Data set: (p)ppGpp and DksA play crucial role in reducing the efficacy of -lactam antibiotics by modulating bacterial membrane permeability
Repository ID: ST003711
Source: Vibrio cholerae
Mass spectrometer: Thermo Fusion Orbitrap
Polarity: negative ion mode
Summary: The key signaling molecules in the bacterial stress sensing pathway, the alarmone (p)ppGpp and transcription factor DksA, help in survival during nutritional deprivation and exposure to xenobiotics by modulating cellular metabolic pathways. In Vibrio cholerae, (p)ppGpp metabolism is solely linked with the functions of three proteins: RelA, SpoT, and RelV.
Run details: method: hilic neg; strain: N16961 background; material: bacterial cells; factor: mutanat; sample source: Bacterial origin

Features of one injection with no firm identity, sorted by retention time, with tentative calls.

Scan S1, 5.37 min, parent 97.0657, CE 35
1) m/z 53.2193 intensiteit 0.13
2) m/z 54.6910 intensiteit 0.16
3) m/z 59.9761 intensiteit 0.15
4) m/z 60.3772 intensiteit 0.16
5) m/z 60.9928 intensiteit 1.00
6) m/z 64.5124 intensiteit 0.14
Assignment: Best ion formula, uncertain: C6H9O-. Possibly formed in the source. Much of the strong signal is not assigned to this ion. The spectrum may be mixed.

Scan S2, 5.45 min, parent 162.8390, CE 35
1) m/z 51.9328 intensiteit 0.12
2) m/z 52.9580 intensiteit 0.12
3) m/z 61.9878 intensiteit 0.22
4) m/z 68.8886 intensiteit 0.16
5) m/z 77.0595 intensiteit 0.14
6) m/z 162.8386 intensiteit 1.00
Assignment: Reads as inorganic or metal-containing ion.

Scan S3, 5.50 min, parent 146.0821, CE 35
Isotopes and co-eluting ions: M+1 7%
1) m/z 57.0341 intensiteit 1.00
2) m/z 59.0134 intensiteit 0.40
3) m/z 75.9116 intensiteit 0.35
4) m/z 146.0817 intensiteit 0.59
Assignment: Fragments: 59.0134 C2H3O2-, 57.0341 C3H5O-. C6H12NO3-; most likely C6H13NO3 as [M-H]-. No structure assigned.

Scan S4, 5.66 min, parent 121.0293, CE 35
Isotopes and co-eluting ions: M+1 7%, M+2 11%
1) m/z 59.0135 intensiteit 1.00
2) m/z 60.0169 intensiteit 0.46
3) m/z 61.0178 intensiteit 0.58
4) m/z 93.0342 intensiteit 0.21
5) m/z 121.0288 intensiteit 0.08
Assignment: Mass differences fit CO to 93.0342. C7H5O2-; most likely C7H6O2 as [M-H]-. No structure assigned.

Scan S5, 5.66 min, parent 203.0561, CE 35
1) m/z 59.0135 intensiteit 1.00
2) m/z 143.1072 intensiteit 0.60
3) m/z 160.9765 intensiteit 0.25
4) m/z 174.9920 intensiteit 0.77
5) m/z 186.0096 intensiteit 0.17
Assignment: Best ion formula, uncertain: C8H11O6-. Much of the strong signal is not assigned to this ion. The spectrum may be mixed.

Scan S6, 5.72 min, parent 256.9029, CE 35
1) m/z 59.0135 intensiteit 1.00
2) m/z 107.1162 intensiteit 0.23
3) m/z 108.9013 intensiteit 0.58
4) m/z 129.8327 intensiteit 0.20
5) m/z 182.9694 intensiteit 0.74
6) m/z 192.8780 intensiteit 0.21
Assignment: Reads as inorganic or metal-containing ion. The spectrum may be mixed.

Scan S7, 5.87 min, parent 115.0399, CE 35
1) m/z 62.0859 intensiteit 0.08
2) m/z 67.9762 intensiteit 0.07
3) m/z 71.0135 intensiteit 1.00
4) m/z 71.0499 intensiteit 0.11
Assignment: Fragments: 71.0499 C4H7O-, 71.0135 C3H3O2-. C5H7O3-; most likely C5H8O3 as [M-H]-. No structure assigned. The spectrum may be mixed.
Structure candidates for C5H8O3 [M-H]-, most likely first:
0.26 2-Oxopentanoic acid, CCCC(=O)C(=O)O
0.03 4-methyloxetane-2-carboxylic acid, CC1CC(C(=O)O)O1
0.71 other

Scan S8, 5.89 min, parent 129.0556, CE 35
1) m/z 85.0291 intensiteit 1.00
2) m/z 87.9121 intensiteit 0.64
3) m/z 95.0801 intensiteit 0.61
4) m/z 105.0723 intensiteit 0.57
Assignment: Ion formula C6H9O3-; adduct and structure open. Much of the strong signal is not assigned to this ion. The spectrum may be mixed.

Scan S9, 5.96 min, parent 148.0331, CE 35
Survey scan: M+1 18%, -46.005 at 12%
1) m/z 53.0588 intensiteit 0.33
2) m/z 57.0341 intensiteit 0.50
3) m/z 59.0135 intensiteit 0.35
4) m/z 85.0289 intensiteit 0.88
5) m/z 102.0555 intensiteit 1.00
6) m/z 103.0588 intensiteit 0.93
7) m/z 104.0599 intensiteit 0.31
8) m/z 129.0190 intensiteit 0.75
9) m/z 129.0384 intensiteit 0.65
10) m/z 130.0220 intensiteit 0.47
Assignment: Mass differences fit H2O to 130.0220. Best ion formula, uncertain: C5H7O5-. What was isolated is the M+1 isotope of that ion.

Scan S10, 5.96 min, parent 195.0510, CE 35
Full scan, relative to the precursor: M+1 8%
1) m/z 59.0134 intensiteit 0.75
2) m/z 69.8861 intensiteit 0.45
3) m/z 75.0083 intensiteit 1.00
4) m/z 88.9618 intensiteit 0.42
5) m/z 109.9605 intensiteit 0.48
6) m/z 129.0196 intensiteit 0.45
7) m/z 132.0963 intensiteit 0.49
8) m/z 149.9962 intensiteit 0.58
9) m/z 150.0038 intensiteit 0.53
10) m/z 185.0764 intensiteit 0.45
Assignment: Peaks explained: 129.0196 C5H5O4-, 75.0083 C2H3O3-, 59.0134 C2H3O2-. [M-H]- of C6H12O7; a weak lead is Gluconic acid, O=C(O)C(O)C(O)C(O)C(O)CO or something close to it. Much of the strong signal is not assigned to this ion.

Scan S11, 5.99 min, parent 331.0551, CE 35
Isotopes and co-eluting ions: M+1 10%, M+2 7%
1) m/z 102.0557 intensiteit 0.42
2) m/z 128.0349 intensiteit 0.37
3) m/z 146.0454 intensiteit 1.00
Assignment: Best ion formula, uncertain: C8H16N2O10P-. This ion alone may not settle the call.

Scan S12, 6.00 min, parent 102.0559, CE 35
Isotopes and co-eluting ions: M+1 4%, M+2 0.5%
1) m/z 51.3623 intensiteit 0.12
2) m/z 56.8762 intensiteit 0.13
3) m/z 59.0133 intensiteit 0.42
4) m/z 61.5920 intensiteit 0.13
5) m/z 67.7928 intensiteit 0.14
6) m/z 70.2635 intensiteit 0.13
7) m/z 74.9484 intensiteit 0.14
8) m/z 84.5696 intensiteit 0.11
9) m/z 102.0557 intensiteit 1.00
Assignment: Ion formula C4H8NO2-; adduct and structure open. A better scan would help confirm this.

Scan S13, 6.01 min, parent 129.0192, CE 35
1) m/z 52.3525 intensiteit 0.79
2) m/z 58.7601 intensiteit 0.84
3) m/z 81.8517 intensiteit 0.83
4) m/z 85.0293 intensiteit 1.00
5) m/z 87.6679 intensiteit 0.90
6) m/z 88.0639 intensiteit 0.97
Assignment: Mass differences fit CO2 to 85.0293. Ion formula C5H5O4-; adduct and structure open. A better scan would help confirm this. Much of the strong signal is not assigned to this ion. The spectrum may be mixed.

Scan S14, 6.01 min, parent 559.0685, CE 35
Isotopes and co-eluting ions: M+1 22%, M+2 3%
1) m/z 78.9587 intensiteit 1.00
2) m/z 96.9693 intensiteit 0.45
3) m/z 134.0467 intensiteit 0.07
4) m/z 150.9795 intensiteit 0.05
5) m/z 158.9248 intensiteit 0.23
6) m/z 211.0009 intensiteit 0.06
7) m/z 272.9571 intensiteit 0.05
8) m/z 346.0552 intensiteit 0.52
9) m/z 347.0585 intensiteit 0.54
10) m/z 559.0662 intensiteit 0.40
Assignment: [M-H]- of C15H23N5O14P2; a weak lead is Adenosine 5'-diphosphoribose, Nc1ncnc2c1ncn2C1OC(COP(=O)(O)OP(=O)(O)OCC2OC(O)C(O)C2O)C(O)C1O or something close to it. What was isolated is the M+1 isotope of that ion.

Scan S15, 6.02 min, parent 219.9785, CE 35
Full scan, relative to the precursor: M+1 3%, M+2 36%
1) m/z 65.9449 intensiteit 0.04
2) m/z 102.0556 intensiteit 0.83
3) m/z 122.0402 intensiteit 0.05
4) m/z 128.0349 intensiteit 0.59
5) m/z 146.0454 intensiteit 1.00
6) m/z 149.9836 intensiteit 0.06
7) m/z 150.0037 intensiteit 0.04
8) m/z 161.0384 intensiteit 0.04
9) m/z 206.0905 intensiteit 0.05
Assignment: Best ion formula, uncertain: C3H8ClNO6P-. This ion alone may not settle the call. Much of the strong signal is not assigned to this ion.

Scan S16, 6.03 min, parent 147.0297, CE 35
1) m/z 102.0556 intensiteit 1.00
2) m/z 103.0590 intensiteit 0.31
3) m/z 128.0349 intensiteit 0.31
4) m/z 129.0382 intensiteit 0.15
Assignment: Ion formula C5H7O5-; adduct and structure open. Much of the strong signal is not assigned to this ion. The spectrum may be mixed.

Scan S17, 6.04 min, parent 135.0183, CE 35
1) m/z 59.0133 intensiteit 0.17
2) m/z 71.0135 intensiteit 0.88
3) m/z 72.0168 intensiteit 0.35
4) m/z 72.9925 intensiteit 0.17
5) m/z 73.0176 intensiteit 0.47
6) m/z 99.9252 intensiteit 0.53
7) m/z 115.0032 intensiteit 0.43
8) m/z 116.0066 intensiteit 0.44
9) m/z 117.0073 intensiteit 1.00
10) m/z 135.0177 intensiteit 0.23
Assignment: Mass differences fit H2O to 117.0073. The spectrum may be mixed.

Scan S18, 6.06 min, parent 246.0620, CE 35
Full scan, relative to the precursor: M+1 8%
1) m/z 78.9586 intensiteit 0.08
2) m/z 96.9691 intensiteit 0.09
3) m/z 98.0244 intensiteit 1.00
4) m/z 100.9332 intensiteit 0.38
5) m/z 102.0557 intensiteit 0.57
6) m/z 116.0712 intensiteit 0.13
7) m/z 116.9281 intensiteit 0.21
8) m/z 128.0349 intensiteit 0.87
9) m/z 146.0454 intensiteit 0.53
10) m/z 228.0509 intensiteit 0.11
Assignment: Mass differences fit H2O to 228.0509. Fragment formulas: 128.0349 C5H6NO3-, 102.0557 C4H8NO2-, 98.0244 C4H4NO2-. Tentatively N(2)-Succinylglutamate, O=C(O)CCC(=O)NC(CCC(=O)O)C(=O)O (C9H13NO7, [M-H]-).
Structure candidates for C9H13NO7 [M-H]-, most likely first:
0.68 N(2)-Succinylglutamate, O=C(O)CCC(=O)NC(CCC(=O)O)C(=O)O
0.32 other

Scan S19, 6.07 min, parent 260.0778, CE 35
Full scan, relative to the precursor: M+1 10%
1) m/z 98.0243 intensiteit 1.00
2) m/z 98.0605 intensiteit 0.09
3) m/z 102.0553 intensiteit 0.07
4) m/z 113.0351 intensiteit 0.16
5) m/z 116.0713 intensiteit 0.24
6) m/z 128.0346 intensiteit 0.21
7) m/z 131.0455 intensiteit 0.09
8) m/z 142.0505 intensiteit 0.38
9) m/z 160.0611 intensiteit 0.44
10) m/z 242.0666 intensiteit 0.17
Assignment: Mass differences fit H2O to 242.0666, C5H8O4 to 128.0346, C6H10O5 to 98.0243. Main product ions: 160.0611 C6H10NO4-, 142.0505 C6H8NO3-, 98.0243 C4H4NO2-. Tentatively 2-(3-carboxypropanoylamino)hexanedioic acid, O=C(O)CCCC(NC(=O)CCC(=O)O)C(=O)O (C10H15NO7, [M-H]-).
Structure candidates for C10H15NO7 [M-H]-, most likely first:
0.63 2-(3-carboxypropanoylamino)hexanedioic acid, O=C(O)CCCC(NC(=O)CCC(=O)O)C(=O)O
0.37 other

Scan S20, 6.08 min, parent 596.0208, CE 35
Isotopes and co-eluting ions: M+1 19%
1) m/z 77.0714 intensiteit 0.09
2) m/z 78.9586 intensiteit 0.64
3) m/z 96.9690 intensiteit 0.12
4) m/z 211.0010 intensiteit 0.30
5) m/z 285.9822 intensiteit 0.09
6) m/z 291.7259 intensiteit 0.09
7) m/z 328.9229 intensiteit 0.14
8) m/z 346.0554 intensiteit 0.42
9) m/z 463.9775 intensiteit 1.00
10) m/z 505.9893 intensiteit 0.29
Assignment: Mass differences fit C5H8O4 to 463.9775. Assigned ions: 463.9775 C8H13N5O12P3-, 346.0554 C10H13N5O7P-, 211.0010 C5H8O7P-, 96.9690 H2O4P-, 78.9586 O3P-, 77.0714 C2H9N2O-. Best ion formula, uncertain: C13H21N5O16P3-.

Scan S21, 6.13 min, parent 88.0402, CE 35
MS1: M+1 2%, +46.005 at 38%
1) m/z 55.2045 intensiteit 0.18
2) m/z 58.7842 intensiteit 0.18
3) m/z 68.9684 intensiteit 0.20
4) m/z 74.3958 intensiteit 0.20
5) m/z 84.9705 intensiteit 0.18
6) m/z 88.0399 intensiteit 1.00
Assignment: Ion formula C3H6NO2-; adduct and structure open. Possibly formed in the source.

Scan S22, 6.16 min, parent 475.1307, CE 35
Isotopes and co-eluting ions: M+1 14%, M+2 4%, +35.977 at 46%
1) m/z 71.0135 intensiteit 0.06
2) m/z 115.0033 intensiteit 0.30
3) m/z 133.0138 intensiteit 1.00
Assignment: Main product ions: 133.0138 C4H5O5-, 115.0033 C4H3O4-. Best ion formula, uncertain: C16H27O16-.

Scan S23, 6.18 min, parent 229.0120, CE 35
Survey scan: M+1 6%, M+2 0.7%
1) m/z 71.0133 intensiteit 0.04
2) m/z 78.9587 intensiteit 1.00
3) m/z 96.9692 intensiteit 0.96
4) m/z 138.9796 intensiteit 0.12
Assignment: Mass differences fit C5H8O4 to 96.9692. Fragments: 138.9796 C2H4O5P-, 96.9692 H2O4P-, 78.9587 O3P-, 71.0133 C3H3O2-. Tentatively Ribose-5-phosphate, O=CC(O)C(O)C(O)COP(=O)(O)O (C5H11O8P, [M-H]-).
Structure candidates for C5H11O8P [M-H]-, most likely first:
0.59 Ribose-5-phosphate, O=CC(O)C(O)C(O)COP(=O)(O)O
0.08 Ribose 5-phosphate, O=P(O)(O)OCC1OC(O)C(O)C1O
0.33 other

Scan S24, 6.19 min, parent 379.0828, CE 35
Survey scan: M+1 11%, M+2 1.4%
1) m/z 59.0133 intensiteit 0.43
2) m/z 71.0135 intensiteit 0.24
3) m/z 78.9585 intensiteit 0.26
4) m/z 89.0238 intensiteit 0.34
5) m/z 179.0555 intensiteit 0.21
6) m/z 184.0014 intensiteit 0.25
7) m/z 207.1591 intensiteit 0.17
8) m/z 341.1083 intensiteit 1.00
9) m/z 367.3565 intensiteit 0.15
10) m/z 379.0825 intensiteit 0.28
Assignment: Best ion formula, uncertain: C11H22O12P-. What was isolated is the M+2 isotope of that ion.

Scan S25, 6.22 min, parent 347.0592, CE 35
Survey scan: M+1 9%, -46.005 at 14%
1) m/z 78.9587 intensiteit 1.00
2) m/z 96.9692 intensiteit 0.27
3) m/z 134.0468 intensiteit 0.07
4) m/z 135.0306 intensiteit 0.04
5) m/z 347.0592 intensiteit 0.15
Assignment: Ion formula C10H13N5O7P-; adduct and structure open. Likely class: Purine nucleotides. What was isolated is the M+1 isotope of that ion.

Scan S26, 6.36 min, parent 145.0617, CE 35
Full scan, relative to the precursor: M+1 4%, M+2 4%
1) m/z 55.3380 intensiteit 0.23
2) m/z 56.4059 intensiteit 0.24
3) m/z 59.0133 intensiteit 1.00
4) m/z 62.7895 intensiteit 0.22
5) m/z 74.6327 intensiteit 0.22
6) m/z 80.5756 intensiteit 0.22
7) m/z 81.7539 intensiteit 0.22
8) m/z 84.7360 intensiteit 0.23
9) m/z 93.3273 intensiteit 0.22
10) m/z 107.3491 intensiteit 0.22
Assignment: Ion formula C5H9N2O3-; adduct and structure open. A better scan would help confirm this. Much of the strong signal is not assigned to this ion.

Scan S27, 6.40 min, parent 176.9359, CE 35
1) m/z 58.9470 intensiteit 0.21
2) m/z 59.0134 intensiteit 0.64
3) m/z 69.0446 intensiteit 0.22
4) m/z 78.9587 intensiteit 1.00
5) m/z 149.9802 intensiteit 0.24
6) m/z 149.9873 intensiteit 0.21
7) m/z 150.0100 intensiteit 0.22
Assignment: Reads as inorganic or metal-containing ion.

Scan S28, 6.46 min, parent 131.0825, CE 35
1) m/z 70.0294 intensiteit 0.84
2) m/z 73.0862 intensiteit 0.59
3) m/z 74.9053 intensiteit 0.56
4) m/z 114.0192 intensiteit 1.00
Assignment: Best ion formula, uncertain: C5H11N2O2-. A better scan would help confirm this. Much of the strong signal is not assigned to this ion. The spectrum may be mixed.

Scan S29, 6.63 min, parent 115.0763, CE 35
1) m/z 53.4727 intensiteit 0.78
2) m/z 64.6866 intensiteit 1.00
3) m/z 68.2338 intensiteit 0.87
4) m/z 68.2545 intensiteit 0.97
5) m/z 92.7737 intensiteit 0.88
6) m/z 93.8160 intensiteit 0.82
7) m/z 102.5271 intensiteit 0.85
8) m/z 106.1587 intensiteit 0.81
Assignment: Best ion formula, uncertain: C6H11O2-. A better scan would help confirm this. Much of the strong signal is not assigned to this ion. The spectrum may be mixed.

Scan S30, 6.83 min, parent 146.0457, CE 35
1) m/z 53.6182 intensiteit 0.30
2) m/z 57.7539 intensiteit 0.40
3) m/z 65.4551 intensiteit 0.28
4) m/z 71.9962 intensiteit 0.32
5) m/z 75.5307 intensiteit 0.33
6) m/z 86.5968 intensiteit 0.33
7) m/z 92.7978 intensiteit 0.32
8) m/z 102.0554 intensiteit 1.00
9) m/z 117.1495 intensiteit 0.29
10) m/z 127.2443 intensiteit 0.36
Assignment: Mass differences fit CO2 to 102.0554. C5H8NO4-; most likely C5H9NO4 as [M-H]-. No structure assigned. Much of the strong signal is not assigned to this ion.
